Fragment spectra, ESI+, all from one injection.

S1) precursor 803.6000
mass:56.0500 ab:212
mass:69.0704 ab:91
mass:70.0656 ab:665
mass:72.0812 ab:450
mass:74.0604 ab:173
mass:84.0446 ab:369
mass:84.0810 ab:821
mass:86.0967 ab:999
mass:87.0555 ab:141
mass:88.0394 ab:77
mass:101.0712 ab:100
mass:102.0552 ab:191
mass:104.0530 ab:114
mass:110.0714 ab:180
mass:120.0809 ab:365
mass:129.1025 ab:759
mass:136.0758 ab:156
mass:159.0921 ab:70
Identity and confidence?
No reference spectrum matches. No confident formula. By mass alone: 159.0921 C10H11N2+, 136.0758 C8H10NO+, 129.1025 C6H13N2O+, 120.0809 C8H10N+, 110.0714 C5H8N3+, 102.0552 C4H8NO2+, 101.0712 C4H9N2O+, 88.0394 C3H6NO2+, 87.0555 C3H7N2O+, 86.0967 C5H12N+, 84.0810 C5H10N+, 84.0446 C4H6NO+, 74.0604 C3H8NO+, 72.0812 C4H10N+, 70.0656 C4H8N+, 69.0704 C5H9+, 56.0500 C3H6N+. Possible markers: 136.0758 (tyrosine immonium), 120.0809 (phenylalanine immonium), 110.0714 (histidine immonium). Retention 244 s.

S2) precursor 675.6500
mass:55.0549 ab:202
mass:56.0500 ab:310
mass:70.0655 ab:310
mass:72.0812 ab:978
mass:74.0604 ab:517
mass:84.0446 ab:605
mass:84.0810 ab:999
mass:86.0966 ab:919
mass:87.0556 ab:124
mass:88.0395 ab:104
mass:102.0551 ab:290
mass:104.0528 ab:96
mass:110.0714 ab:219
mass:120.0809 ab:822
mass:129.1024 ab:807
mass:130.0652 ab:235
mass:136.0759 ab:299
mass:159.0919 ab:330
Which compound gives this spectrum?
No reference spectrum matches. No confident formula. By mass alone: 159.0919 C10H11N2+, 136.0759 C8H10NO+, 130.0652 C9H8N+, 129.1024 C6H13N2O+, 120.0809 C8H10N+, 110.0714 C5H8N3+, 102.0551 C4H8NO2+, 88.0395 C3H6NO2+, 87.0556 C3H7N2O+, 86.0966 C5H12N+, 84.0810 C5H10N+, 84.0446 C4H6NO+, 74.0604 C3H8NO+, 72.0812 C4H10N+, 70.0655 C4H8N+, 56.0500 C3H6N+, 55.0549 C4H7+. Possible markers: 159.0919 (tryptophan immonium), 136.0759 (tyrosine immonium), 130.0652 (indole methylene). Retention 242 s.

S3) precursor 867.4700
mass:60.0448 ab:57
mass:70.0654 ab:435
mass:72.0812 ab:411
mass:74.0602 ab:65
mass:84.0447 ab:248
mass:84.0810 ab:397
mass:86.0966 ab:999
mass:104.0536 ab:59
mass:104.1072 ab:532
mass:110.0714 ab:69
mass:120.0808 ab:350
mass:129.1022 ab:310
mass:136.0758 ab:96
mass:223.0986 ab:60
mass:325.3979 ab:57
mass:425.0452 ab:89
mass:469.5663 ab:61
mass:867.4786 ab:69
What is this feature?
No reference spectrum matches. No confident formula. By mass alone: 136.0758 C8H10NO+, 129.1022 C6H13N2O+, 120.0808 C8H10N+, 110.0714 C5H8N3+, 104.1072 C5H14NO+, 86.0966 C5H12N+, 84.0810 C5H10N+, 84.0447 C4H6NO+, 74.0602 C3H8NO+, 72.0812 C4H10N+, 70.0654 C4H8N+, 60.0448 C2H6NO+. Possible markers: 120.0808 (phenylalanine immonium), 104.1072 (choline), 86.0966 (leucine or isoleucine immonium). Retention 373 s.

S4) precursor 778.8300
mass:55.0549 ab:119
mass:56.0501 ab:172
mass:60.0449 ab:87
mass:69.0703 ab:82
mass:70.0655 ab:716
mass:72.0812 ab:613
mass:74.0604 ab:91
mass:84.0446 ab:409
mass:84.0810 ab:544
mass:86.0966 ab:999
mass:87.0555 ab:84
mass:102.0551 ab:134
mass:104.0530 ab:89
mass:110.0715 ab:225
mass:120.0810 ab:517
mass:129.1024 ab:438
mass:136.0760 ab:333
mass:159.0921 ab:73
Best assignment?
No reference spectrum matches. No confident formula. By mass alone: 159.0921 C10H11N2+, 136.0760 C8H10NO+, 129.1024 C6H13N2O+, 120.0810 C8H10N+, 110.0715 C5H8N3+, 102.0551 C4H8NO2+, 87.0555 C3H7N2O+, 86.0966 C5H12N+, 84.0810 C5H10N+, 84.0446 C4H6NO+, 74.0604 C3H8NO+, 72.0812 C4H10N+, 70.0655 C4H8N+, 69.0703 C5H9+, 60.0449 C2H6NO+, 56.0501 C3H6N+, 55.0549 C4H7+. Possible markers: 136.0760 (tyrosine immonium), 120.0810 (phenylalanine immonium), 110.0715 (histidine immonium). Retention 303 s.

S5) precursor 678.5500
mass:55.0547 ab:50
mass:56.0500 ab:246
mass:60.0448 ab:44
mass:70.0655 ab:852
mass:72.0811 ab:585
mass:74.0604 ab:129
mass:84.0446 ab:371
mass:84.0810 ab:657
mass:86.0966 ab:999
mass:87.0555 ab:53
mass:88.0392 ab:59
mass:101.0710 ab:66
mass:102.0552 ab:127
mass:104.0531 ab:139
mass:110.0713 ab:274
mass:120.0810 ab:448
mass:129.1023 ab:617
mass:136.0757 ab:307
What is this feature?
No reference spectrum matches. No confident formula. By mass alone: 136.0757 C8H10NO+, 129.1023 C6H13N2O+, 120.0810 C8H10N+, 110.0713 C5H8N3+, 102.0552 C4H8NO2+, 101.0710 C4H9N2O+, 88.0392 C3H6NO2+, 87.0555 C3H7N2O+, 86.0966 C5H12N+, 84.0810 C5H10N+, 84.0446 C4H6NO+, 74.0604 C3H8NO+, 72.0811 C4H10N+, 70.0655 C4H8N+, 56.0500 C3H6N+, 55.0547 C4H7+. Possible markers: 136.0757 (tyrosine immonium), 120.0810 (phenylalanine immonium), 110.0713 (histidine immonium). Retention 257 s.

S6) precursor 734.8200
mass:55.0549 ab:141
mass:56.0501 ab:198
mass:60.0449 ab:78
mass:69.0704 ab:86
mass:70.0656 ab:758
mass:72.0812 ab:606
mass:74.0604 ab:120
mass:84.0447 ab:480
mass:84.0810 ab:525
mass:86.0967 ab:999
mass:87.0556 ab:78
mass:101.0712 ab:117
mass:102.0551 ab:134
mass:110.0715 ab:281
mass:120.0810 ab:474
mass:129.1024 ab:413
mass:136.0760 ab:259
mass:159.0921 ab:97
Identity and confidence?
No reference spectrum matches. No confident formula. By mass alone: 159.0921 C10H11N2+, 136.0760 C8H10NO+, 129.1024 C6H13N2O+, 120.0810 C8H10N+, 110.0715 C5H8N3+, 102.0551 C4H8NO2+, 101.0712 C4H9N2O+, 87.0556 C3H7N2O+, 86.0967 C5H12N+, 84.0810 C5H10N+, 84.0447 C4H6NO+, 74.0604 C3H8NO+, 72.0812 C4H10N+, 70.0656 C4H8N+, 69.0704 C5H9+, 60.0449 C2H6NO+, 56.0501 C3H6N+, 55.0549 C4H7+. Possible markers: 136.0760 (tyrosine immonium), 120.0810 (phenylalanine immonium), 110.0715 (histidine immonium). Retention 299 s.

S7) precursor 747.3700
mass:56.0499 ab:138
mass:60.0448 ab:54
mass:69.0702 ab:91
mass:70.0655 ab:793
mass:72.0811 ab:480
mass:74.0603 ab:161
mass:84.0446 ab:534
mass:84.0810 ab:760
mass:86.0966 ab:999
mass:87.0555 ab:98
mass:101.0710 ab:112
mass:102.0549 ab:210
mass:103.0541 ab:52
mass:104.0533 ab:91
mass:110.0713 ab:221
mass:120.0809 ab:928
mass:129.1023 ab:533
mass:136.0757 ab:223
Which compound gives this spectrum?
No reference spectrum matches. Ranked ion formulas (unconfirmed): C38H55N2O13+ (88% of fragment height). By mass alone: 136.0757 C8H10NO+, 129.1023 C6H13N2O+, 120.0809 C8H10N+, 110.0713 C5H8N3+, 103.0541 C8H7+, 102.0549 C4H8NO2+, 101.0710 C4H9N2O+, 87.0555 C3H7N2O+, 86.0966 C5H12N+, 84.0810 C5H10N+, 84.0446 C4H6NO+, 74.0603 C3H8NO+, 72.0811 C4H10N+, 70.0655 C4H8N+, 69.0702 C5H9+, 60.0448 C2H6NO+, 56.0499 C3H6N+. Possible markers: 136.0757 (tyrosine immonium), 120.0809 (phenylalanine immonium), 110.0713 (histidine immonium). Retention 253 s.

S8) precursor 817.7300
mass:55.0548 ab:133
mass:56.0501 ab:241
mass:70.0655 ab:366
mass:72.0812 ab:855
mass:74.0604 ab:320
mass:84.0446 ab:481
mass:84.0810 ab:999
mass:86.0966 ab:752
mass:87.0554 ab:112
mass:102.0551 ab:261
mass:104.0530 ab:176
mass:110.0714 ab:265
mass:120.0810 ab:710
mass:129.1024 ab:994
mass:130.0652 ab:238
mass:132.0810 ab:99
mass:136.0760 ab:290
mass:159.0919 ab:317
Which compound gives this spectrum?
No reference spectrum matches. No confident formula. By mass alone: 159.0919 C10H11N2+, 136.0760 C8H10NO+, 132.0810 C9H10N+, 130.0652 C9H8N+, 129.1024 C6H13N2O+, 120.0810 C8H10N+, 110.0714 C5H8N3+, 102.0551 C4H8NO2+, 87.0554 C3H7N2O+, 86.0966 C5H12N+, 84.0810 C5H10N+, 84.0446 C4H6NO+, 74.0604 C3H8NO+, 72.0812 C4H10N+, 70.0655 C4H8N+, 56.0501 C3H6N+, 55.0548 C4H7+. Possible markers: 159.0919 (tryptophan immonium), 136.0760 (tyrosine immonium), 130.0652 (indole methylene). Retention 246 s.

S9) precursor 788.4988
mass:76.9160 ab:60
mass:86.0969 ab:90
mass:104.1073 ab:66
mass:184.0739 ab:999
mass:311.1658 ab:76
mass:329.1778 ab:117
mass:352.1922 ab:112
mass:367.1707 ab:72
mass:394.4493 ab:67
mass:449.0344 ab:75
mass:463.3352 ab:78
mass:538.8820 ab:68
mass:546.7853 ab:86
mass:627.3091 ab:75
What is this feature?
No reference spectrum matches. No confident formula. By mass alone: 104.1073 C5H14NO+, 86.0969 C5H12N+. Retention 544 s.

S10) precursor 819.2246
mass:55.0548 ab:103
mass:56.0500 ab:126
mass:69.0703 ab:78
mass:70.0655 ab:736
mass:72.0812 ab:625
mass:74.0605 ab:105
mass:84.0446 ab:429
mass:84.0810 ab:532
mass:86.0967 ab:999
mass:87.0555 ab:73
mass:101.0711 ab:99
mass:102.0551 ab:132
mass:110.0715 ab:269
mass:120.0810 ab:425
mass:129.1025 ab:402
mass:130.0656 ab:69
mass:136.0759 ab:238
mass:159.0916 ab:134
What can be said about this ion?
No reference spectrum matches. No confident formula. By mass alone: 159.0916 C10H11N2+, 136.0759 C8H10NO+, 130.0656 C9H8N+, 129.1025 C6H13N2O+, 120.0810 C8H10N+, 110.0715 C5H8N3+, 102.0551 C4H8NO2+, 101.0711 C4H9N2O+, 87.0555 C3H7N2O+, 86.0967 C5H12N+, 84.0810 C5H10N+, 84.0446 C4H6NO+, 74.0605 C3H8NO+, 72.0812 C4H10N+, 70.0655 C4H8N+, 69.0703 C5H9+, 56.0500 C3H6N+, 55.0548 C4H7+. Possible markers: 136.0759 (tyrosine immonium), 120.0810 (phenylalanine immonium), 110.0715 (histidine immonium). Retention 301 s.

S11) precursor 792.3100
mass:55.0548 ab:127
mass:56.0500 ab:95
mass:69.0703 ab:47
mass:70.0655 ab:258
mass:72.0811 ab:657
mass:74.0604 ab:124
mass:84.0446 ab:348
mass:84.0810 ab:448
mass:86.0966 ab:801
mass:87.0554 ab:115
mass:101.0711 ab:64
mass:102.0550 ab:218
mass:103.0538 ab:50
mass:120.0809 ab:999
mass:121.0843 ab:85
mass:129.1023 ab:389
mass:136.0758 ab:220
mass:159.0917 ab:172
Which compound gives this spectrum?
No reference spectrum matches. No confident formula. By mass alone: 159.0917 C10H11N2+, 136.0758 C8H10NO+, 129.1023 C6H13N2O+, 120.0809 C8H10N+, 102.0550 C4H8NO2+, 101.0711 C4H9N2O+, 87.0554 C3H7N2O+, 86.0966 C5H12N+, 84.0810 C5H10N+, 84.0446 C4H6NO+, 74.0604 C3H8NO+, 72.0811 C4H10N+, 70.0655 C4H8N+, 56.0500 C3H6N+, 55.0548 C4H7+. Possible markers: 159.0917 (tryptophan immonium), 136.0758 (tyrosine immonium), 120.0809 (phenylalanine immonium). Retention 254 s.

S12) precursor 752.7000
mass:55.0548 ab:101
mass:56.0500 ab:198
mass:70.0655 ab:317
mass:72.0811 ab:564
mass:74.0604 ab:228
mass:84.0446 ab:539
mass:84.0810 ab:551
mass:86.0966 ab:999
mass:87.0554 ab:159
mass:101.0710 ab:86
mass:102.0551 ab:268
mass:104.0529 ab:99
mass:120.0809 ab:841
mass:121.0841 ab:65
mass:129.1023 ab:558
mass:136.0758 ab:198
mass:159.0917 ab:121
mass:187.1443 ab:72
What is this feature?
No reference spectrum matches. No confident formula. By mass alone: 159.0917 C10H11N2+, 136.0758 C8H10NO+, 129.1023 C6H13N2O+, 120.0809 C8H10N+, 102.0551 C4H8NO2+, 101.0710 C4H9N2O+, 87.0554 C3H7N2O+, 86.0966 C5H12N+, 84.0810 C5H10N+, 84.0446 C4H6NO+, 74.0604 C3H8NO+, 72.0811 C4H10N+, 70.0655 C4H8N+, 56.0500 C3H6N+, 55.0548 C4H7+. Possible markers: 136.0758 (tyrosine immonium), 120.0809 (phenylalanine immonium), 86.0966 (leucine or isoleucine immonium). Retention 255 s.

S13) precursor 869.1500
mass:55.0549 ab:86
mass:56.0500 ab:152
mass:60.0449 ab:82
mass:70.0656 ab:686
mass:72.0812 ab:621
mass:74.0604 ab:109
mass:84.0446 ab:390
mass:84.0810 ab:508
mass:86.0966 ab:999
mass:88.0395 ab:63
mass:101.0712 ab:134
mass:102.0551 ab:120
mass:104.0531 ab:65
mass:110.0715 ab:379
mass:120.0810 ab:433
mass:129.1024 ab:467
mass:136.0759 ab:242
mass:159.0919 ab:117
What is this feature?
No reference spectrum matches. No confident formula. By mass alone: 159.0919 C10H11N2+, 136.0759 C8H10NO+, 129.1024 C6H13N2O+, 120.0810 C8H10N+, 110.0715 C5H8N3+, 102.0551 C4H8NO2+, 101.0712 C4H9N2O+, 88.0395 C3H6NO2+, 86.0966 C5H12N+, 84.0810 C5H10N+, 84.0446 C4H6NO+, 74.0604 C3H8NO+, 72.0812 C4H10N+, 70.0656 C4H8N+, 60.0449 C2H6NO+, 56.0500 C3H6N+, 55.0549 C4H7+. Possible markers: 136.0759 (tyrosine immonium), 120.0810 (phenylalanine immonium), 110.0715 (histidine immonium). Retention 298 s.

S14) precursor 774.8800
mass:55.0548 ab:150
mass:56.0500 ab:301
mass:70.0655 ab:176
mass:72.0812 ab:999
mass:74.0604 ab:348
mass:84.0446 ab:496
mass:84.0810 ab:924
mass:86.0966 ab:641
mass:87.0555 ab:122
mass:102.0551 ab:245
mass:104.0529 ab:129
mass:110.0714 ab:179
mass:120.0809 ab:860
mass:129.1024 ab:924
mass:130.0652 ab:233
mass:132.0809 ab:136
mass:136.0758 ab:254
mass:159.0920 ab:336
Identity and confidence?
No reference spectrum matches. No confident formula. By mass alone: 159.0920 C10H11N2+, 136.0758 C8H10NO+, 132.0809 C9H10N+, 130.0652 C9H8N+, 129.1024 C6H13N2O+, 120.0809 C8H10N+, 110.0714 C5H8N3+, 102.0551 C4H8NO2+, 87.0555 C3H7N2O+, 86.0966 C5H12N+, 84.0810 C5H10N+, 84.0446 C4H6NO+, 74.0604 C3H8NO+, 72.0812 C4H10N+, 70.0655 C4H8N+, 56.0500 C3H6N+, 55.0548 C4H7+. Possible markers: 159.0920 (tryptophan immonium), 136.0758 (tyrosine immonium), 130.0652 (indole methylene). Retention 239 s.

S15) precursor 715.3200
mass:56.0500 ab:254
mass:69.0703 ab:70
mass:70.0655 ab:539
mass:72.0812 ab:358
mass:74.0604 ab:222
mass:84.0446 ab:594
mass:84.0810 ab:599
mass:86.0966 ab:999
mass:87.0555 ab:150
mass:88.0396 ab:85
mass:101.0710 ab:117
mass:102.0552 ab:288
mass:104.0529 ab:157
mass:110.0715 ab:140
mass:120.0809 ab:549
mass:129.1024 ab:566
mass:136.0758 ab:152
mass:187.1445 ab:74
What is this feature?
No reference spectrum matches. No confident formula. By mass alone: 136.0758 C8H10NO+, 129.1024 C6H13N2O+, 120.0809 C8H10N+, 110.0715 C5H8N3+, 102.0552 C4H8NO2+, 101.0710 C4H9N2O+, 88.0396 C3H6NO2+, 87.0555 C3H7N2O+, 86.0966 C5H12N+, 84.0810 C5H10N+, 84.0446 C4H6NO+, 74.0604 C3H8NO+, 72.0812 C4H10N+, 70.0655 C4H8N+, 69.0703 C5H9+, 56.0500 C3H6N+. Possible markers: 136.0758 (tyrosine immonium), 120.0809 (phenylalanine immonium), 86.0966 (leucine or isoleucine immonium). Retention 262 s.

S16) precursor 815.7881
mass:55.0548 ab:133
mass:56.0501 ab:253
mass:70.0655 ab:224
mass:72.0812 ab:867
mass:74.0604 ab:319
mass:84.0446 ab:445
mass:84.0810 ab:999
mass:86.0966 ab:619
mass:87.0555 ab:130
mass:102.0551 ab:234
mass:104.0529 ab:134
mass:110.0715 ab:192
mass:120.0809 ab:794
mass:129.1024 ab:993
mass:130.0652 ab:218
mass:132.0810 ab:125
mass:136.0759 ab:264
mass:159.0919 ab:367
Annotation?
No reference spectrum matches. No confident formula. By mass alone: 159.0919 C10H11N2+, 136.0759 C8H10NO+, 132.0810 C9H10N+, 130.0652 C9H8N+, 129.1024 C6H13N2O+, 120.0809 C8H10N+, 110.0715 C5H8N3+, 102.0551 C4H8NO2+, 87.0555 C3H7N2O+, 86.0966 C5H12N+, 84.0810 C5H10N+, 84.0446 C4H6NO+, 74.0604 C3H8NO+, 72.0812 C4H10N+, 70.0655 C4H8N+, 56.0501 C3H6N+, 55.0548 C4H7+. Possible markers: 159.0919 (tryptophan immonium), 136.0759 (tyrosine immonium), 130.0652 (indole methylene). Retention 241 s.

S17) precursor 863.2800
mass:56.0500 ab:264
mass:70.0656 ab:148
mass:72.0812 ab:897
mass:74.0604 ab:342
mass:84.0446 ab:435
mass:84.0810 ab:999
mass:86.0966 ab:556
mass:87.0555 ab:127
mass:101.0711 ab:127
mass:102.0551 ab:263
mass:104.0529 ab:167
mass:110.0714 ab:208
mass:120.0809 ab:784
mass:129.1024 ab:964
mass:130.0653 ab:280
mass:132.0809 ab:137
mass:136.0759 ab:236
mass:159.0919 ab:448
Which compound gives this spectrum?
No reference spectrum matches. No confident formula. By mass alone: 159.0919 C10H11N2+, 136.0759 C8H10NO+, 132.0809 C9H10N+, 130.0653 C9H8N+, 129.1024 C6H13N2O+, 120.0809 C8H10N+, 110.0714 C5H8N3+, 102.0551 C4H8NO2+, 101.0711 C4H9N2O+, 87.0555 C3H7N2O+, 86.0966 C5H12N+, 84.0810 C5H10N+, 84.0446 C4H6NO+, 74.0604 C3H8NO+, 72.0812 C4H10N+, 70.0656 C4H8N+, 56.0500 C3H6N+. Possible markers: 159.0919 (tryptophan immonium), 136.0759 (tyrosine immonium), 130.0653 (indole methylene). Retention 239 s.

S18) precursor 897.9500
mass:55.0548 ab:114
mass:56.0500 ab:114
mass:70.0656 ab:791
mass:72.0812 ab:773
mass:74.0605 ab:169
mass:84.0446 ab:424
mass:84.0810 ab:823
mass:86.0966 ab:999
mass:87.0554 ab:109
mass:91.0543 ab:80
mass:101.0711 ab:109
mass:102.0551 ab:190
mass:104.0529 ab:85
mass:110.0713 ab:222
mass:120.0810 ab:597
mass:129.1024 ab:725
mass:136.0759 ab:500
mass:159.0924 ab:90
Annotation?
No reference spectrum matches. No confident formula. By mass alone: 159.0924 C10H11N2+, 136.0759 C8H10NO+, 129.1024 C6H13N2O+, 120.0810 C8H10N+, 110.0713 C5H8N3+, 102.0551 C4H8NO2+, 101.0711 C4H9N2O+, 91.0543 C7H7+, 87.0554 C3H7N2O+, 86.0966 C5H12N+, 84.0810 C5H10N+, 84.0446 C4H6NO+, 74.0605 C3H8NO+, 72.0812 C4H10N+, 70.0656 C4H8N+, 56.0500 C3H6N+, 55.0548 C4H7+. Possible markers: 136.0759 (tyrosine immonium), 120.0810 (phenylalanine immonium), 110.0713 (histidine immonium). Retention 266 s.

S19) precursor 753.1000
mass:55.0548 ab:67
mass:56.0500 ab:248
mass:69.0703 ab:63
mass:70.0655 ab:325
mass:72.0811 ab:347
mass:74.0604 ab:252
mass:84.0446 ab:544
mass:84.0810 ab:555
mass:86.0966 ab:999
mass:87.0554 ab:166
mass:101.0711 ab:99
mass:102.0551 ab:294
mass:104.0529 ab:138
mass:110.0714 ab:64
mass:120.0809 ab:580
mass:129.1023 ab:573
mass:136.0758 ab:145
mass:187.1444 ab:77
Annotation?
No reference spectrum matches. No confident formula. By mass alone: 136.0758 C8H10NO+, 129.1023 C6H13N2O+, 120.0809 C8H10N+, 110.0714 C5H8N3+, 102.0551 C4H8NO2+, 101.0711 C4H9N2O+, 87.0554 C3H7N2O+, 86.0966 C5H12N+, 84.0810 C5H10N+, 84.0446 C4H6NO+, 74.0604 C3H8NO+, 72.0811 C4H10N+, 70.0655 C4H8N+, 69.0703 C5H9+, 56.0500 C3H6N+, 55.0548 C4H7+. Possible markers: 120.0809 (phenylalanine immonium), 86.0966 (leucine or isoleucine immonium), 84.0810 (lysine or pipecolate immonium). Retention 250 s.

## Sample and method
Organism or sample type: Mus musculus
Mass spectrometer: Q Exactive
Run details: material: duodenum; method: reverse phase C18, positive ESI, Q Exactive; extract: methanol-water (1:1)
Project: ABX 3D Mouse Plates 1-16
Keywords: 3DMouse
